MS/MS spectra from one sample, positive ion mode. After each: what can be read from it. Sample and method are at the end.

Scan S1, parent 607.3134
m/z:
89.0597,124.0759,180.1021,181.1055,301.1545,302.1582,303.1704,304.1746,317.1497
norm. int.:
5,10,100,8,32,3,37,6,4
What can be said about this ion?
Ion formula probably C33H43N4O7+. Likely class: Tetrapyrroles and derivatives. (p = 0.89). RT = 217 s.
Annotated peaks: m/z 303.1704 C17H23N2O3+ | m/z 301.1545 C17H21N2O3+ | m/z 180.1021 C10H14NO2+ | m/z 124.0759 C7H10NO+

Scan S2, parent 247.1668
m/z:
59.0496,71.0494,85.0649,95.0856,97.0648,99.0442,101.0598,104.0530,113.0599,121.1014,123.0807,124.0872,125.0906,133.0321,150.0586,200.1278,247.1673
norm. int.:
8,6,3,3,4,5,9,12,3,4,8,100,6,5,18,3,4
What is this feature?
The ion is C12H19N6+. This scan alone may not settle the call. (p = 0.95). RT = 217 s.
Annotated peaks: m/z 247.1673 precursor | m/z 124.0872 C6H10N3+

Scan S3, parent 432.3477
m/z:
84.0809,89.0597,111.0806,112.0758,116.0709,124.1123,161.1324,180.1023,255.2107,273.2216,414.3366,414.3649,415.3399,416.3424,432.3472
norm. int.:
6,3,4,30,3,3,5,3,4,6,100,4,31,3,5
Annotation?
Tentatively CC1CNC2C(C)C3C(CC4C5CCC6CC(O)CCC6(C)C5CCC43C)OC2(O)C1 or a related isomer (C27H45NO3, [M+H]+). Likely class: Steroids and steroid derivatives. (p = 0.51). RT = 218 s.
Annotated peaks: m/z 432.3472 precursor | m/z 414.3366 C27H44NO2+ (loss of H2O) | m/z 273.2216 C19H29O+ | m/z 255.2107 C19H27+ | m/z 161.1324 C12H17+ | m/z 112.0758 C6H10NO+ | m/z 84.0809 C5H10N+
Ranked candidates for C27H45NO3 [M+H]+: CC1CNC2C(C)C3C(CC4C5CCC6CC(O)CCC6(C)C5CCC43C)OC2(O)C1, p=35% | CC1CNC2(CC1O)OC1CC3C4CCC5CC(O)CCC5(C)C4CCC3(C)C1C2C, p=6% | Peimine, CC1CCC2N(C1)CC1C3CC4C(CC(O)C5CC(O)CCC54C)C3CCC1C2(C)O, p=3% | not listed, p=56%

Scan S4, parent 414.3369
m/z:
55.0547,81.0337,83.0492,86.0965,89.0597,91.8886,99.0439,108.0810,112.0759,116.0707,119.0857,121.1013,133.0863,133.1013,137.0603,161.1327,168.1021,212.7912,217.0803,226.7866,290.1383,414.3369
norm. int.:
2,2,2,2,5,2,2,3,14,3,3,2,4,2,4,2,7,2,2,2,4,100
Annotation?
Ion C27H44NO2+, likely [M+H]+ of C27H43NO2; structure open. (p = 0.72). RT = 218 s.
Annotated peaks: m/z 414.3369 precursor | m/z 168.1021 C9H14NO2+ | m/z 161.1327 C12H17+ | m/z 137.0603 C8H9O2+ | m/z 133.1013 C10H13+ | m/z 121.1013 C9H13+ | m/z 119.0857 C9H11+ | m/z 116.0707 C5H10NO2+ | m/z 112.0759 C6H10NO+ | m/z 108.0810 C7H10N+ | m/z 99.0439 C5H7O2+ | m/z 86.0965 C5H12N+ | m/z 83.0492 C5H7O+ | m/z 81.0337 C5H5O+ | m/z 55.0547 C4H7+
Ranked candidates for C27H43NO2 [M+H]+: CC(C)CCCC(C)C1CCC2C3CC(=O)C4=CC(=NO)CCC4(C)C3CCC12C, p=18% | CC(C)CCCC(C)C1CCC2C3CC(=O)C4=CNC(=O)CCC4(C)C3CCC12C, p=14% | CC(C)CCC1OC2CC3C4CCC5=CC(=O)C(N)CC5(C)C4CCC3(C)C2C1C, p=8% | CC(CN1CCCC(=O)C1)C1CCC2C3CC=C4CC(O)CCC4(C)C3CCC12C, p=7% | CC(CN1CCC(=O)CC1)C1CCC2C3CC=C4CC(O)CCC4(C)C3CCC12C, p=5% | not listed, p=48%

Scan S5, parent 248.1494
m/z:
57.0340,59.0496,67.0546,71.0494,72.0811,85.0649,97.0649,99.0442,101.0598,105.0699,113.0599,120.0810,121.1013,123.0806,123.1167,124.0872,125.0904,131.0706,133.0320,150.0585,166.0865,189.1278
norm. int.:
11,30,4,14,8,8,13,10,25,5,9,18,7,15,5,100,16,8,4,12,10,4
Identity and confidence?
Ion C11H22NO5+, likely [M+NH4]+ of C11H18O5; structure open. (p = 0.71). RT = 218 s.
Annotated peaks: m/z 166.0865 C9H12NO2+ (loss of C2H10O3) | m/z 131.0706 C6H11O3+ | m/z 123.1167 C9H15+ | m/z 123.0806 C8H11O+ | m/z 121.1013 C9H13+ | m/z 113.0599 C6H9O2+ | m/z 105.0699 C8H9+ | m/z 101.0598 C5H9O2+ | m/z 99.0442 C5H7O2+ | m/z 97.0649 C6H9O+ | m/z 85.0649 C5H9O+ | m/z 71.0494 C4H7O+ | m/z 67.0546 C5H7+ | m/z 59.0496 C3H7O+ | m/z 57.0340 C3H5O+

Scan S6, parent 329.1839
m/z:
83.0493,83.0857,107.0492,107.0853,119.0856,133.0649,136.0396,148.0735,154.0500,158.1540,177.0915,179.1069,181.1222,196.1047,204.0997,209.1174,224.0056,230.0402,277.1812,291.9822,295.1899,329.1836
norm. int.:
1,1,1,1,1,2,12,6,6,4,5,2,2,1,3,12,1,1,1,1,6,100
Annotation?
Ion C17H26N2NaO3+, likely [M+Na]+ of C17H26N2O3; structure open. (p = 0.78). RT = 219 s.
Annotated peaks: m/z 329.1836 precursor | m/z 209.1174 C12H17O3+ | m/z 204.0997 C10H15NNaO2+ | m/z 181.1222 C11H17O2+ | m/z 179.1069 C11H15O2+ | m/z 177.0915 C11H13O2+ | m/z 158.1540 C9H20NO+ | m/z 154.0500 C7H8NO3+ | m/z 148.0735 C7H11NNaO+ | m/z 136.0396 C7H6NO2+ | m/z 133.0649 C9H9O+ | m/z 119.0856 C9H11+ | m/z 107.0853 C8H11+ | m/z 107.0492 C7H7O+ | m/z 83.0857 C6H11+ | m/z 83.0493 C5H7O+
Ranked candidates for C17H26N2O3 [M+Na]+: 8-[[4-(dimethylamino)benzoyl]amino]octanoic acid, CN(C)c1ccc(C(=O)NCCCCCCCC(=O)O)cc1, p=7% | CC(C)(C)c1ccc(C(=O)NC(CCCCN)C(=O)O)cc1 (in silico), p=5% | not listed, p=88%

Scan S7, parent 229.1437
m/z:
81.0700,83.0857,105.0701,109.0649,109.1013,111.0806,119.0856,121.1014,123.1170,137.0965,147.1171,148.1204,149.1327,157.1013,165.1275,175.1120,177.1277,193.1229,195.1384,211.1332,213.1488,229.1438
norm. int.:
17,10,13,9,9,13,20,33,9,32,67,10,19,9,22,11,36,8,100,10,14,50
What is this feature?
The ion is C12H21O4+. (p = 0.99). RT = 219 s.
Annotated peaks: m/z 229.1438 precursor | m/z 211.1332 C12H19O3+ (loss of H2O) | m/z 193.1229 C12H17O2+ (loss of 2 H2O) | m/z 175.1120 C12H15O+ (loss of 3 H2O) | m/z 165.1275 C11H17O+ (loss of CH2O2 + H2O) | m/z 157.1013 C12H13+ (loss of H8O4) | m/z 149.1327 C11H17+ (loss of CH4O4) | m/z 147.1171 C11H15+ (loss of CH6O4) | m/z 137.0965 C9H13O+ (loss of C3H8O3) | m/z 123.1170 C9H15+ | m/z 121.1014 C9H13+ | m/z 119.0856 C9H11+ | m/z 111.0806 C7H11O+ | m/z 109.1013 C8H13+ | m/z 109.0649 C7H9O+ | m/z 105.0701 C8H9+ | m/z 83.0857 C6H11+ | m/z 81.0700 C6H9+

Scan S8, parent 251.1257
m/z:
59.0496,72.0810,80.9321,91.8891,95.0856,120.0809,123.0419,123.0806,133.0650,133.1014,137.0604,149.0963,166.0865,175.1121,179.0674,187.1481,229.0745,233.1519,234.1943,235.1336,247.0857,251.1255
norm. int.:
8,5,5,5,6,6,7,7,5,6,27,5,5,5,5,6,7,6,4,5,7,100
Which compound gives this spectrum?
Low-mass fragments fit 123.0806 C8H11O+, 120.0809 C8H10N+, 95.0856 C7H11+, 72.0810 C4H10N+, 59.0496 C3H7O+. Possible markers: 120.0809 (phenylalanine immonium). No confident formula. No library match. RT = 220 s

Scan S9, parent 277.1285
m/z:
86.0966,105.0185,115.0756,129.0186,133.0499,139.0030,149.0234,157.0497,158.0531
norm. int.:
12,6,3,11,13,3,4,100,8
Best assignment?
Low-mass fragments fit 157.0497 C7H9O4+, 133.0499 C5H9O4+, 129.0186 C5H5O4+, 105.0185 C3H5O4+, 86.0966 C5H12N+. No confident formula. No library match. RT = 220 s

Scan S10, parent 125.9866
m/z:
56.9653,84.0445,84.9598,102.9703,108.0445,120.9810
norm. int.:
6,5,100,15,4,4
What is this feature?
Probably not a sample metabolite as such: calcium adduct ion, CaC3H4NO2+. (p = 0.65). RT = 220 s

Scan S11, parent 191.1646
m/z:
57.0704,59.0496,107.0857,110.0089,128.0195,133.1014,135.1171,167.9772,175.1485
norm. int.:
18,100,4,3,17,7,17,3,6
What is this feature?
Ion C10H23O3+, likely [M+H]+ of C10H22O3; structure open. Likely class: Organooxygen compounds. (p = 0.86). RT = 220 s.
Annotated peaks: m/z 59.0496 C3H7O+ | m/z 57.0704 C4H9+
Ranked candidates for C10H22O3 [M+H]+: 1-(1-butoxypropan-2-yloxy)propan-2-ol, CCCCOCC(C)OCC(C)O, p=17% | not listed, p=83%

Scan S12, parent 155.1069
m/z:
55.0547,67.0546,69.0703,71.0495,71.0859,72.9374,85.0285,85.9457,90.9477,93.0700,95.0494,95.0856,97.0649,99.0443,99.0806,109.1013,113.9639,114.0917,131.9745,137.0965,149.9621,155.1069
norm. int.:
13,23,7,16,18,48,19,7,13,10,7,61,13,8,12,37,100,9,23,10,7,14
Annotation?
The ion is C9H15O2+. (p = 1.00). RT = 221 s.
Annotated peaks: m/z 155.1069 precursor | m/z 137.0965 C9H13O+ (loss of H2O) | m/z 109.1013 C8H13+ (loss of CH2O2) | m/z 99.0806 C6H11O+ (loss of C3H4O) | m/z 99.0443 C5H7O2+ (loss of C4H8) | m/z 97.0649 C6H9O+ (loss of C3H6O) | m/z 95.0856 C7H11+ (loss of C2H4O2) | m/z 95.0494 C6H7O+ (loss of C3H8O) | m/z 93.0700 C7H9+ (loss of C2H6O2) | m/z 85.0285 C4H5O2+ (loss of C5H10) | m/z 71.0859 C5H11+ (loss of C4H4O2) | m/z 71.0495 C4H7O+ (loss of C5H8O) | m/z 69.0703 C5H9+ (loss of C4H6O2) | m/z 67.0546 C5H7+ (loss of C4H8O2) | m/z 55.0547 C4H7+
Ranked candidates: 5-pentyl-3H-furan-2-one, CCCCCC1=CCC(=O)O1 as [M+H]+, p=10% | 4-oxononanoic acid, CCCCCC(=O)CCC(=O)O as [M+H-H2O]+, p=6% | not listed, p=84%

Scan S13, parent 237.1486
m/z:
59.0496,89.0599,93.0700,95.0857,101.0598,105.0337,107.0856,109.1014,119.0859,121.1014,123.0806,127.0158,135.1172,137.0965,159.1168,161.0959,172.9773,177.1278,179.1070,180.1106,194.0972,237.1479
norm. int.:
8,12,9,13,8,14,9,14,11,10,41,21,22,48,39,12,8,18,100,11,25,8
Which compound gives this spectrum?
Ion C14H21O3+, likely [M+H]+ of C14H20O3; structure open. (p = 0.77). RT = 221 s.
Annotated peaks: m/z 237.1479 precursor | m/z 179.1070 C11H15O2+ (loss of C3H6O) | m/z 177.1278 C12H17O+ (loss of C2H4O2) | m/z 161.0959 C11H13O+ (loss of C3H8O2) | m/z 159.1168 C12H15+ (loss of C2H6O3) | m/z 137.0965 C9H13O+ | m/z 135.1172 C10H15+ | m/z 123.0806 C8H11O+ | m/z 121.1014 C9H13+ | m/z 119.0859 C9H11+ | m/z 109.1014 C8H13+ | m/z 107.0856 C8H11+ | m/z 105.0337 C7H5O+ | m/z 101.0598 C5H9O2+ | m/z 95.0857 C7H11+ | m/z 93.0700 C7H9+ | m/z 59.0496 C3H7O+
Ranked candidates for C14H20O3 [M+H]+: CC(=O)C=C(C)C12OOC(C=C1C)CC2(C)C, p=47% | CC(=O)C=C(C)C12OC1(C)C1OC1CC2(C)C, p=12% | 4-[5-(4-oxopentan-2-yl)furan-2-yl]pentan-2-one, CC(=O)CC(C)c1ccc(C(C)CC(C)=O)o1, p=10% | not listed, p=31%

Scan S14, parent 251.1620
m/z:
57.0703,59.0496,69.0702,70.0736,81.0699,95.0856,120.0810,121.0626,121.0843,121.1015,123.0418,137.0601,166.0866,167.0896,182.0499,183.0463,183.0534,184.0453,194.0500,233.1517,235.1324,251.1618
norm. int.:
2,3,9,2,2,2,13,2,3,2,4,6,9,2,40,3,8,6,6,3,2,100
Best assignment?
Low-mass fragments fit 81.0699 C6H9+, 69.0702 C5H9+, 59.0496 C3H7O+. No confident formula. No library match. RT = 222 s

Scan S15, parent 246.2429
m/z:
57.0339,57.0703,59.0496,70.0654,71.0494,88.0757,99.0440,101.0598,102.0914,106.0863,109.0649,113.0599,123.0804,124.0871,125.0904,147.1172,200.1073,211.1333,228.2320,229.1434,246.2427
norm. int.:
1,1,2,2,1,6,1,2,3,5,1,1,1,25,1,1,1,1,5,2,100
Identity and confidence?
The ion is C14H32NO2+. RT = 222 s
